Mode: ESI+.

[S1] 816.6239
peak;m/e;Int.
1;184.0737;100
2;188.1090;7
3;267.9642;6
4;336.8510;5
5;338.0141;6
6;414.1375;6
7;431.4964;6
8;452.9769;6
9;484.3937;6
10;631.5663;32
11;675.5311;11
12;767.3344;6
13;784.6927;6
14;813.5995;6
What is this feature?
Ion formula probably C44H87N3O8P+. Another ion of the same compound would help confirm this. Confidence 0.78. Retention time: 19.6 min.
Peak assignments: 484.3937 = C28H55NO3P+; 184.0737 = C5H15NO4P+

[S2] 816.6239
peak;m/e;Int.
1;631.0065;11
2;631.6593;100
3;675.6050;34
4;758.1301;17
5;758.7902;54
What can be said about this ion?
Ion formula probably C44H87N3O8P+. Another ion of the same compound would help confirm this. Retention time: 19.6 min.

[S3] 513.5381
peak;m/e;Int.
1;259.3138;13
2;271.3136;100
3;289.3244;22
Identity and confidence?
Reads as inorganic or metal-containing ion. This scan alone may not settle the call. Confidence 0.78. Retention time: 20.1 min.

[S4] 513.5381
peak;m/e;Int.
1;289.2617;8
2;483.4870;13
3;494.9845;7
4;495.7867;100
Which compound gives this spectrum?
Reads as inorganic or metal-containing ion. This scan alone may not settle the call. Confidence 0.78. Retention time: 20.1 min.

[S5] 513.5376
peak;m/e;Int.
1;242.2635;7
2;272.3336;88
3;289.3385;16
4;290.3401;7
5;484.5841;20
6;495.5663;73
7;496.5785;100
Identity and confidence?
Reads as inorganic or metal-containing ion. This scan alone may not settle the call. Confidence 0.78. Retention time: 20.3 min.

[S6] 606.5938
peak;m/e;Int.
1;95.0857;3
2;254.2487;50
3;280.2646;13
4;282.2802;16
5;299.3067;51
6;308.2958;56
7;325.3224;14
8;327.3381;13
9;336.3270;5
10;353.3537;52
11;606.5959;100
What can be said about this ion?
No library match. Tentative formulas, best first: C38H76N3O2+ (98% of fragment height). Retention time: 20.3 min.

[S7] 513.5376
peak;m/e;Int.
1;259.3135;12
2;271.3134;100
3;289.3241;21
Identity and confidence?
Reads as inorganic or metal-containing ion. This scan alone may not settle the call. Confidence 0.78. Retention time: 20.3 min.

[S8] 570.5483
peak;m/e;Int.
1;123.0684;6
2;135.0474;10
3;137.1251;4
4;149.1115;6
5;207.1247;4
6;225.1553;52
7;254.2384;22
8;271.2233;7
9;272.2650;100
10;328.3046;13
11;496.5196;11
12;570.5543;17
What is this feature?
Ion formula probably C35H72NO4+. This scan alone may not settle the call. Some main peaks are unassigned, so the spectrum may be mixed. Retention time: 20.4 min.

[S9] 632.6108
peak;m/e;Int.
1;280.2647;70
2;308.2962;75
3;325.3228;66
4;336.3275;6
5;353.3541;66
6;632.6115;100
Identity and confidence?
Ion formula probably C40H78N3O2+. Confidence 0.54. Retention time: 20.5 min.
Peak assignments: 632.6115 = C40H78N3O2+ precursor; 353.3541 = C22H45N2O+; 336.3275 = C22H42NO+; 325.3228 = C20H41N2O+; 308.2962 = C20H38NO+; 280.2647 = C18H34NO+

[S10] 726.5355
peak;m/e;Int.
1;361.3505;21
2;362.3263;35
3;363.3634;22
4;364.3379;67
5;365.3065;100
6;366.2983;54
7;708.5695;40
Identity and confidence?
Ion formula probably C41H75NO7P+. What was isolated is the M+2 isotope of that ion. Retention time: 20.6 min.

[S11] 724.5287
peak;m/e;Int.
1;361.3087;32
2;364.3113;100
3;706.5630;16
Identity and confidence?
Ion formula probably C41H75NO7P+. This scan alone may not settle the call. Confidence 0.80. Retention time: 20.7 min.

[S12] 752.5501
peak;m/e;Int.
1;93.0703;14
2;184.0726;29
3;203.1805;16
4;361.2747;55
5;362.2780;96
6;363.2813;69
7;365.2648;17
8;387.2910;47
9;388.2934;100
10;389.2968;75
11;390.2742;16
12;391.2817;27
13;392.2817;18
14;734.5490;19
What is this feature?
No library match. No confident formula. Low-mass fragments fit 93.0703 C7H9+. Retention time: 20.8 min.

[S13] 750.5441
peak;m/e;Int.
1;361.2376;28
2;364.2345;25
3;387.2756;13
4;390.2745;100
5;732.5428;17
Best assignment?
The ion is C43H77NO7P+. This scan alone may not settle the call. Retention time: 20.9 min.

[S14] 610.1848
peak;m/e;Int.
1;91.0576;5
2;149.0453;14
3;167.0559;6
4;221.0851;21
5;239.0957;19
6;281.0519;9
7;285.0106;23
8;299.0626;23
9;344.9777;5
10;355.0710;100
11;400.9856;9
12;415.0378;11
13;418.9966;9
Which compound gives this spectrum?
Reads as siloxane background ion. Confidence 0.95. Retention time: 20.9 min.

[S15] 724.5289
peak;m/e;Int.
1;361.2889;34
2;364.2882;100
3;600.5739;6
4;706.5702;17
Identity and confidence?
Ion formula probably C41H75NO7P+. This scan alone may not settle the call. Retention time: 20.9 min.

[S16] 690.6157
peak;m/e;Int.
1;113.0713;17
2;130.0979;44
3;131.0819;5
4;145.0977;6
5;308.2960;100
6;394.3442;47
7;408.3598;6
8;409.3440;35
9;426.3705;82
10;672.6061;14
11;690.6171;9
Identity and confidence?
Ion formula probably C42H80N3O4+. Confidence 0.54. Retention time: 21.4 min.
Peak assignments: 690.6171 = C42H80N3O4+ precursor; 672.6061 = C42H78N3O3+; 426.3705 = C24H48N3O3+; 409.3440 = C24H45N2O3+; 408.3598 = C24H46N3O2+; 394.3442 = C23H44N3O2+; 308.2960 = C20H38NO+; 145.0977 = C6H13N2O2+; 131.0819 = C5H11N2O2+; 130.0979 = C5H12N3O+; 113.0713 = C5H9N2O+

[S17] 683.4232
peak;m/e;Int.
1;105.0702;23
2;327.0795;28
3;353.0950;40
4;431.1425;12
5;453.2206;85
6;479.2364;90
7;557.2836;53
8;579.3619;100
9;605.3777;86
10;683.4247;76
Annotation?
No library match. Tentative formulas, best first: C34H59N4O10+ (100% of fragment height). Neutral losses: C6H6 to 605.3777. Low-mass fragments fit 105.0702 C8H9+. Retention time: 21.6 min.

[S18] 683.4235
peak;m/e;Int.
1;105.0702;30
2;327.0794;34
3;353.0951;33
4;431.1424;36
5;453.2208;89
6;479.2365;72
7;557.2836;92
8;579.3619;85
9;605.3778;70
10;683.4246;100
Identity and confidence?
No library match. Tentative formulas, best first: C34H59N4O10+ (96% of fragment height). If right, neutral C34H58N4O10, [M+H]+. Assuming C34H59N4O10+: peaks explained: 605.3778 C28H53N4O10+, 579.3619 C26H51N4O10+, 557.2836 C25H41N4O10+, 479.2365 C19H35N4O10+, 453.2208 C17H33N4O10+, 431.1424 C16H23N4O10+, 353.0951 C10H17N4O10+, 327.0794 C8H15N4O10+, 105.0702 C8H9+. Neutral losses: C6H6 to 605.3778. Retention time: 21.9 min.

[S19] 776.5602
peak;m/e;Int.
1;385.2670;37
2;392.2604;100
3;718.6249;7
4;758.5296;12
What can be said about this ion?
Ion formula probably C45H79NO7P+. This scan alone may not settle the call. Confidence 0.84. Retention time: 22.0 min.
Peak assignments: 758.5296 = C45H75O7P+•; 392.2604 = C26H34NO2+

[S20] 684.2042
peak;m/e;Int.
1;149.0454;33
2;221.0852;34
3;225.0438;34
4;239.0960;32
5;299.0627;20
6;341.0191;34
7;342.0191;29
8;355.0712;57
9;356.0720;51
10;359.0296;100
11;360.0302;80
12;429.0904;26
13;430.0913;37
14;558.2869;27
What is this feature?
Reads as siloxane background ion. Confidence 0.95. Retention time: 22.0 min.

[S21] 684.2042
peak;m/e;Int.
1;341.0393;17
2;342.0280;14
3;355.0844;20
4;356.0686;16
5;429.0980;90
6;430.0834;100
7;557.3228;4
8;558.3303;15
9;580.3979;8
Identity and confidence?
Reads as siloxane background ion. This scan alone may not settle the call. Confidence 0.93. Retention time: 22.0 min.

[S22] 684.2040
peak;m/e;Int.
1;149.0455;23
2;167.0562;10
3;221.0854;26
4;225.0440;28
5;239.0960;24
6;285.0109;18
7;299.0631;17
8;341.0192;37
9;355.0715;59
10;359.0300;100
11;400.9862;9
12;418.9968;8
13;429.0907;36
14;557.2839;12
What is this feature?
Reads as siloxane background ion. Confidence 0.95. Retention time: 22.0 min.

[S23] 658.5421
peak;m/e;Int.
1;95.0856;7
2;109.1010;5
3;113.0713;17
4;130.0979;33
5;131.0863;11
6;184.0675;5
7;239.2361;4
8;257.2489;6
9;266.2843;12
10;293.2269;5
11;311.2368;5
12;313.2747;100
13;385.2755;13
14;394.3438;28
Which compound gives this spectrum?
Ion formula probably C41H72NO5+. Retention time: 22.1 min.
Peak assignments: 385.2755 = C25H37O3+; 313.2747 = C19H37O3+; 293.2269 = C22H29+; 266.2843 = C18H36N+; 257.2489 = C16H33O2+; 131.0863 = C10H11+; 109.1010 = C8H13+; 95.0856 = C7H11+

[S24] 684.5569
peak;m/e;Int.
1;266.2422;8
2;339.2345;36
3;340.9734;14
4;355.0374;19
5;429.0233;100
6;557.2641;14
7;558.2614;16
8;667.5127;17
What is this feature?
Reads as siloxane background ion. This scan alone may not settle the call. Confidence 0.93. Retention time: 22.2 min.

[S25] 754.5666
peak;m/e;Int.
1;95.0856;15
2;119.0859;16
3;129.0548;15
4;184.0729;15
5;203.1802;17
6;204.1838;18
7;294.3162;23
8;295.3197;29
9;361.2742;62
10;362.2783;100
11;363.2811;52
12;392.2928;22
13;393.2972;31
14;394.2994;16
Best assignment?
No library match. No confident formula. Low-mass fragments fit 129.0548 C6H9O3+, 119.0859 C9H11+, 95.0856 C7H11+. Retention time: 22.2 min.

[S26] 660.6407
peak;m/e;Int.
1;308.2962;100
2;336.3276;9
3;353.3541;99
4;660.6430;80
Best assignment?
C42H82N3O2+; most likely C42H82N3O2 as [M]+. No structure assigned. Confidence 0.74. Retention time: 22.2 min.
Peak assignments: 660.6430 = C42H82N3O2+ precursor; 353.3541 = C22H45N2O+; 336.3276 = C22H42NO+; 308.2962 = C20H38NO+
Chance of each structure: dimethyl-bis[2-[[(Z)-octadec-9-enoyl]amino]ethyl]azanium, CCCCCCCCC=CCCCCCCCC(=O)NCC[N+](C)(C)CCNC(=O)CCCCCCCC=CCCCCCCCC as [M]+ 0.24; CCCCCCCCC=CCCCCCCCC(=O)NCCN(CC)CCNC(=O)CCCCCCCC=CCCCCCCCC as [M+H]+ 0.05; not listed 0.71

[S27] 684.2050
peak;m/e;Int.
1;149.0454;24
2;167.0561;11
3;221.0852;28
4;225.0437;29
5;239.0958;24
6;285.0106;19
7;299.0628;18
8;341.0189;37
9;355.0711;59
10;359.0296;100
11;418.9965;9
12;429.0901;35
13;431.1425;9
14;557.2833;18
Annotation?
Reads as siloxane background ion. Confidence 0.95. Retention time: 22.3 min.

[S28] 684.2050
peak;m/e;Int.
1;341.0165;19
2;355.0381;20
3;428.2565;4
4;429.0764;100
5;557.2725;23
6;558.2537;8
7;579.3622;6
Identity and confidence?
Reads as siloxane background ion. This scan alone may not settle the call. Confidence 0.93. Retention time: 22.3 min.

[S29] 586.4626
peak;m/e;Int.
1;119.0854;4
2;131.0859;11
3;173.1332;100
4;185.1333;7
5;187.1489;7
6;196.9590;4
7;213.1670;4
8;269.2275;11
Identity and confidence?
[M+NH4]+ of C40H56O2; a weak lead is Lutein, CC(C=CC=C(C)C=CC1=C(C)CC(O)CC1(C)C)=CC=CC=C(C)C=CC=C(C)C=CC1C(C)=CC(O)CC1(C)C or something close to it. Class: Prenol lipids. Confidence 0.57. Retention time: 22.6 min.
Peak assignments: 269.2275 = C20H29+; 187.1489 = C14H19+; 185.1333 = C14H17+; 173.1332 = C13H17+; 131.0859 = C10H11+; 119.0854 = C9H11+
Chance of each structure for C40H56O2 [M+NH4]+: Lutein, CC(C=CC=C(C)C=CC1=C(C)CC(O)CC1(C)C)=CC=CC=C(C)C=CC=C(C)C=CC1C(C)=CC(O)CC1(C)C 0.33; Lactucaxanthin, CC(C=CC=C(C)C=CC1C(C)=CC(O)CC1(C)C)=CC=CC=C(C)C=CC=C(C)C=CC1C(C)=CC(O)CC1(C)C 0.04; not listed 0.63

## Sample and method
Organism: Homo sapiens
MS platform: LTQ Orbitrap Velos
Treatment: SARS-CoV-2 infection (USA-WA1/2020)
Strain: HEK293T-ACE2
Material: cells
Dataset: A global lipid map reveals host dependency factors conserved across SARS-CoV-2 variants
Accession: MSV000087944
